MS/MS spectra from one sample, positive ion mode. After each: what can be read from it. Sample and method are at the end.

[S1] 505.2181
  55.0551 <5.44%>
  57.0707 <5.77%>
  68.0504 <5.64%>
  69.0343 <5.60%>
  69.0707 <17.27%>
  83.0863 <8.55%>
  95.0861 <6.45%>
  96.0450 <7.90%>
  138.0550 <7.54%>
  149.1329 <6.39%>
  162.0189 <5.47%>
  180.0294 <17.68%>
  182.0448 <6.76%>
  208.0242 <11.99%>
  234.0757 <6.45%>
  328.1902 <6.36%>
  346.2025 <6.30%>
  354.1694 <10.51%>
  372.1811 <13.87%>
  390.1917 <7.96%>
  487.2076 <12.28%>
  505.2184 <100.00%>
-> Fragments with one fitting formula: 149.1329 C11H17+, 138.0550 C7H8NO2+, 96.0450 C5H6NO+, 95.0861 C7H11+. No confident formula. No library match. Retention time: 201 s.

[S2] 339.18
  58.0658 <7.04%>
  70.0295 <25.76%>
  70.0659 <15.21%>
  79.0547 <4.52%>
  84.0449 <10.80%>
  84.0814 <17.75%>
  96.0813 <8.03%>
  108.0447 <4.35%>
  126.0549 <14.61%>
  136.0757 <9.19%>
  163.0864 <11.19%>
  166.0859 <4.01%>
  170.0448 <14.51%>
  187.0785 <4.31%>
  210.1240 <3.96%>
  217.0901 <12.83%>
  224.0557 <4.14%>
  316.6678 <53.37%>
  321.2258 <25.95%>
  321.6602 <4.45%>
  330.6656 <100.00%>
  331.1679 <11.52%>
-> Fragments with one fitting formula: 136.0757 C8H10NO+, 126.0549 C6H8NO2+, 96.0813 C6H10N+, 84.0814 C5H10N+, 84.0449 C4H6NO+. No confident formula. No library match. Retention time: 193 s.

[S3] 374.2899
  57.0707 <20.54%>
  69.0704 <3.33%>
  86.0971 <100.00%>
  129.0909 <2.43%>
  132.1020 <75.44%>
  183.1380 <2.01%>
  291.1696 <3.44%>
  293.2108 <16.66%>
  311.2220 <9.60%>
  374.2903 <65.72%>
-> Fragments with one fitting formula: 132.1020 C6H14NO2+, 86.0971 C5H12N+. No confident formula. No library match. Retention time: 193 s.

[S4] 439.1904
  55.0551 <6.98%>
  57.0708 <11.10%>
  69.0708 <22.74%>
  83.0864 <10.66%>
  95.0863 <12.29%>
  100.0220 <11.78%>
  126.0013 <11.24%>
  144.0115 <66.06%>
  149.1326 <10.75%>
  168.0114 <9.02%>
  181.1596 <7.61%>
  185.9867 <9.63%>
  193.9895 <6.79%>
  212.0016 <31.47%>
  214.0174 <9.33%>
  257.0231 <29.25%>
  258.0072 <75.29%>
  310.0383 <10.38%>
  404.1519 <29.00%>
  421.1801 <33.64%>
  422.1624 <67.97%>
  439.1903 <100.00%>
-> Fragments with one fitting formula: 149.1326 C11H17+. No confident formula. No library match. Retention time: 225 s.

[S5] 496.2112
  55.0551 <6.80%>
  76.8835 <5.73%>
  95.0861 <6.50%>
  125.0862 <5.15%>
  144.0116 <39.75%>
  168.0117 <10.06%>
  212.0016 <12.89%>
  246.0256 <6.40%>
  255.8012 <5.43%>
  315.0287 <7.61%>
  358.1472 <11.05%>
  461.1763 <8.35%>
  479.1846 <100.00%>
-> Fragments with one fitting formula: 95.0861 C7H11+. No confident formula. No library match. Retention time: 238 s.

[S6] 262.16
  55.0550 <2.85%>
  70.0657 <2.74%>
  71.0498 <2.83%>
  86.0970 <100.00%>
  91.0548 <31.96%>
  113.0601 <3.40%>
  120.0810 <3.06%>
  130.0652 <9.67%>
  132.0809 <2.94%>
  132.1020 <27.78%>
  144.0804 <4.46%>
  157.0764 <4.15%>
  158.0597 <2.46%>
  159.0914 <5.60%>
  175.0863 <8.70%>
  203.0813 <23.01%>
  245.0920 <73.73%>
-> Fragments with one fitting formula: 132.1020 C6H14NO2+, 130.0652 C9H8N+, 91.0548 C7H7+, 86.0970 C5H12N+. No confident formula. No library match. Retention time: 82 s.

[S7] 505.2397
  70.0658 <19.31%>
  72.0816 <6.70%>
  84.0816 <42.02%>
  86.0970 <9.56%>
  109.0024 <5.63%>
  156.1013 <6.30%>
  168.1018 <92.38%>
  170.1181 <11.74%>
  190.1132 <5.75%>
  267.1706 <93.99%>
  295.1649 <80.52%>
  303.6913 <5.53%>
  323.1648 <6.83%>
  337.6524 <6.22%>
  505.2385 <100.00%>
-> Fragments with one fitting formula: 170.1181 C9H16NO2+, 86.0970 C5H12N+. No confident formula. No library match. Retention time: 156 s.

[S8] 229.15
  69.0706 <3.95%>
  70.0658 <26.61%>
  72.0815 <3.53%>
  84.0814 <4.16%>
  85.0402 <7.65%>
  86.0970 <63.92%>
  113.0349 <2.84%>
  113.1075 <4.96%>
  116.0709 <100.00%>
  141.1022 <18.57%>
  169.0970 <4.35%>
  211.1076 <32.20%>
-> Fragments with one fitting formula: 86.0970 C5H12N+. No confident formula. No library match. Retention time: 92 s.

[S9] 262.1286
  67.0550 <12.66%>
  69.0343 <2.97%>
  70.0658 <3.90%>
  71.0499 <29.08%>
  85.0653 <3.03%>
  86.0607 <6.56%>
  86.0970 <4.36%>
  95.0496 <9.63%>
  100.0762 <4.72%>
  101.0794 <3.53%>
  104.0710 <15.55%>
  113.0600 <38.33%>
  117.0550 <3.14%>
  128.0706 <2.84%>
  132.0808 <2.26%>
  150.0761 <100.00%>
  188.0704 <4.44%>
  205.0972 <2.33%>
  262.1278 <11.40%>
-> Fragments with one fitting formula: 150.0761 C5H12NO4+, 113.0600 C6H9O2+, 104.0710 C4H10NO2+, 95.0496 C6H7O+, 86.0607 C4H8NO+. No confident formula. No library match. Retention time: 91 s.

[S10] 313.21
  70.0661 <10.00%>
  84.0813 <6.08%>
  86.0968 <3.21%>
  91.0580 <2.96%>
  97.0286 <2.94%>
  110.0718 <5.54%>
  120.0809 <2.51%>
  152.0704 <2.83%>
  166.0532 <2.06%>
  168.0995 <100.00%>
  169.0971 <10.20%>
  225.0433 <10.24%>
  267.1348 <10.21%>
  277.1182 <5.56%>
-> Fragments with one fitting formula: 110.0718 C5H8N3+, 84.0813 C5H10N+. No confident formula. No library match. Retention time: 46 s.

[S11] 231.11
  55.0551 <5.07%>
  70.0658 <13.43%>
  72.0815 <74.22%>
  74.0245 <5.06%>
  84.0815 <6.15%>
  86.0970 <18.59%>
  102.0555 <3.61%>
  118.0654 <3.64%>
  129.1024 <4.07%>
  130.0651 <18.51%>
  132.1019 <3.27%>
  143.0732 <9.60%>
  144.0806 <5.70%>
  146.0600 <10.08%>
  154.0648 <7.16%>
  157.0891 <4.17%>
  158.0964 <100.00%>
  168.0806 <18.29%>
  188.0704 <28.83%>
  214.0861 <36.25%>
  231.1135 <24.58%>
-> Fragments with one fitting formula: 86.0970 C5H12N+. No confident formula. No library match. Retention time: 98 s.

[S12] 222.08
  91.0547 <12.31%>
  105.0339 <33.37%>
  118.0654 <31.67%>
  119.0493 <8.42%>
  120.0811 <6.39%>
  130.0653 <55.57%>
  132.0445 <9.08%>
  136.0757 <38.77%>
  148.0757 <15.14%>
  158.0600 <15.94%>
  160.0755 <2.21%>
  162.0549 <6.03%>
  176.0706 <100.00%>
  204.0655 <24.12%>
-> Fragments with one fitting formula: 130.0653 C9H8N+, 120.0811 C8H10N+, 118.0654 C8H8N+, 91.0547 C7H7+. No confident formula. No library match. Retention time: 110 s.

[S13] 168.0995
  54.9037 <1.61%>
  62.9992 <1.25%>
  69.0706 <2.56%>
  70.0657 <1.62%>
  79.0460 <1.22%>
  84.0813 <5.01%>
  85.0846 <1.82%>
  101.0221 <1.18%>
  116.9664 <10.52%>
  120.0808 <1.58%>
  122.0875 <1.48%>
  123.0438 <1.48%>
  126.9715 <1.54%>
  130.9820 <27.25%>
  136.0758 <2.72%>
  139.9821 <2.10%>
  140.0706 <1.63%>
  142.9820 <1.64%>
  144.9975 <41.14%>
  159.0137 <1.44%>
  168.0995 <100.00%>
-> Fragments with one fitting formula: 84.0813 C5H10N+. No confident formula. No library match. Retention time: 51 s.

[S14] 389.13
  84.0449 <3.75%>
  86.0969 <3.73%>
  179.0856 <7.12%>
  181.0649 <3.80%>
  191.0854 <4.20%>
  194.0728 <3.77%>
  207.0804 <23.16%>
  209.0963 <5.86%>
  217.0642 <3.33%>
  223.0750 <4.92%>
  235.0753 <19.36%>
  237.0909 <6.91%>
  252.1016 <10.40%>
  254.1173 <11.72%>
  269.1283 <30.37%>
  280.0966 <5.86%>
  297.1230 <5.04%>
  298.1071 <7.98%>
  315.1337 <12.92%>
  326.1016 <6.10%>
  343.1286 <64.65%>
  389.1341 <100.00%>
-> Fragments with one fitting formula: 86.0969 C5H12N+, 84.0449 C4H6NO+. No confident formula. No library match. Retention time: 84 s.

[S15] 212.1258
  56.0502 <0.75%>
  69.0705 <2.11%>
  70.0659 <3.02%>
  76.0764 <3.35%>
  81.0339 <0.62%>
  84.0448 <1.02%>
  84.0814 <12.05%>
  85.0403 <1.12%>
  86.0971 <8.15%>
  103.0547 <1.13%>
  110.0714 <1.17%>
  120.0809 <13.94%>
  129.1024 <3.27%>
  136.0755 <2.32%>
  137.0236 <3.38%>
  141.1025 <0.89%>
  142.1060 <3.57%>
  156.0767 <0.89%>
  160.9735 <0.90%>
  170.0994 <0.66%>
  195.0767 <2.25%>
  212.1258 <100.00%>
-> Fragments with one fitting formula: 156.0767 C6H10N3O2+, 141.1025 C7H13N2O+, 86.0971 C5H12N+, 84.0814 C5H10N+. No confident formula. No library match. Retention time: 51 s.

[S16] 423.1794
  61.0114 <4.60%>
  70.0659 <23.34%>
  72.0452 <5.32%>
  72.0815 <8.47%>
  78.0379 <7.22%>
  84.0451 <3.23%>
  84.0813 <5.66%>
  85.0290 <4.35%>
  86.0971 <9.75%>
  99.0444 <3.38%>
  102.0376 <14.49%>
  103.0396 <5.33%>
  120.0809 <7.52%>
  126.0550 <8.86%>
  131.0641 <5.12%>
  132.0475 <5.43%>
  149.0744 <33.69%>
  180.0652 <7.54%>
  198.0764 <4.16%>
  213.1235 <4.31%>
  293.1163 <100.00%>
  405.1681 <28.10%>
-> Fragments with one fitting formula: 126.0550 C6H8NO2+, 120.0809 C8H10N+, 86.0971 C5H12N+, 84.0813 C5H10N+. No confident formula. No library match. Retention time: 116 s.

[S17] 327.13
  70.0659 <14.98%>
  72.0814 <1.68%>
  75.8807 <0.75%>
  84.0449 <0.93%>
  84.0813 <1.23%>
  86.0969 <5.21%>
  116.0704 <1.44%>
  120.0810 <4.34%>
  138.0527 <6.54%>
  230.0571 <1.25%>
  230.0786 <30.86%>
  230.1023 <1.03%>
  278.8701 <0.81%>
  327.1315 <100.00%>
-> Fragments with one fitting formula: 120.0810 C8H10N+, 86.0969 C5H12N+. No confident formula. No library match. Retention time: 140 s.

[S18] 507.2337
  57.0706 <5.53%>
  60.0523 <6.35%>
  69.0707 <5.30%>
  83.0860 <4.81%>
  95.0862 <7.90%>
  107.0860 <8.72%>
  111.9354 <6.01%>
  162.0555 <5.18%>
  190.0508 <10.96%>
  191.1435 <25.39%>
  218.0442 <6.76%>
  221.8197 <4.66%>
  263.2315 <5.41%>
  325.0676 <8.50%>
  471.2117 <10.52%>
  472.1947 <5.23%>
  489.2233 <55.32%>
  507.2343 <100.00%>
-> Fragments with one fitting formula: 107.0860 C8H11+, 83.0860 C6H11+. No confident formula. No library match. Retention time: 214 s.

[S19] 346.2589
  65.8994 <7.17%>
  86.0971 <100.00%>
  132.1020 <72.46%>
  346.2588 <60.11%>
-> Fragments with one fitting formula: 132.1020 C6H14NO2+, 86.0971 C5H12N+. No confident formula. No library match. Retention time: 167 s.

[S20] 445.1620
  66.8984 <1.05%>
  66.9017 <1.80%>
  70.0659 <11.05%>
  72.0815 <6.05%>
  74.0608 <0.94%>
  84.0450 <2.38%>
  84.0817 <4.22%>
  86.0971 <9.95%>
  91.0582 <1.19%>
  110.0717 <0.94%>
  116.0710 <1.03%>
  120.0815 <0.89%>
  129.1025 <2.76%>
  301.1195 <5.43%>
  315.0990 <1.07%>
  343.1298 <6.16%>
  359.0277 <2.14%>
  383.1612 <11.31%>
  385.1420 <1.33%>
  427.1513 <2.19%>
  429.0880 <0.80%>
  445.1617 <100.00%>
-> Fragments with one fitting formula: 129.1025 C6H13N2O+, 120.0815 C8H10N+, 116.0710 C5H10NO2+, 110.0717 C5H8N3+, 86.0971 C5H12N+, 84.0450 C4H6NO+. No confident formula. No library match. Retention time: 116 s.

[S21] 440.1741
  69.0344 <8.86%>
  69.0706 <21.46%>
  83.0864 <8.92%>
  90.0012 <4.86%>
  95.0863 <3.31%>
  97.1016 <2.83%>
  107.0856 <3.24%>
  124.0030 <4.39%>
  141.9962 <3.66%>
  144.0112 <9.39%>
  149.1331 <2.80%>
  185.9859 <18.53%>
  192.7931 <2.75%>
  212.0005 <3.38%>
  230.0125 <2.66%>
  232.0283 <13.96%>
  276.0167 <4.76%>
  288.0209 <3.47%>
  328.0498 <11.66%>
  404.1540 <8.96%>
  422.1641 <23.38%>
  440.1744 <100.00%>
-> Fragments with one fitting formula: 149.1331 C11H17+, 107.0856 C8H11+, 97.1016 C7H13+. No confident formula. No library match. Retention time: 218 s.

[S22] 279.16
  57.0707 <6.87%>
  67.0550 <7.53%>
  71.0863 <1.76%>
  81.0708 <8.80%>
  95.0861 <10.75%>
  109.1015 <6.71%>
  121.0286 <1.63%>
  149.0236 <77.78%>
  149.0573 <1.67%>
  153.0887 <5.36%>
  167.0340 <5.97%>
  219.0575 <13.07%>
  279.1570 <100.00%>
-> Fragments with one fitting formula: 167.0340 C8H7O4+, 109.1015 C8H13+, 95.0861 C7H11+. No confident formula. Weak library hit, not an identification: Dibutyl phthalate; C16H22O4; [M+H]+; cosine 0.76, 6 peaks. Retention time: 214 s.

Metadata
Organism: Penicillium commune
Instrument: Q Exactive Plus
Preparation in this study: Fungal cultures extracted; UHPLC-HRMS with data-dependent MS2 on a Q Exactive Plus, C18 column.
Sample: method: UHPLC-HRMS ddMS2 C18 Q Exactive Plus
Title: environmental fungi dataset 01
Tags: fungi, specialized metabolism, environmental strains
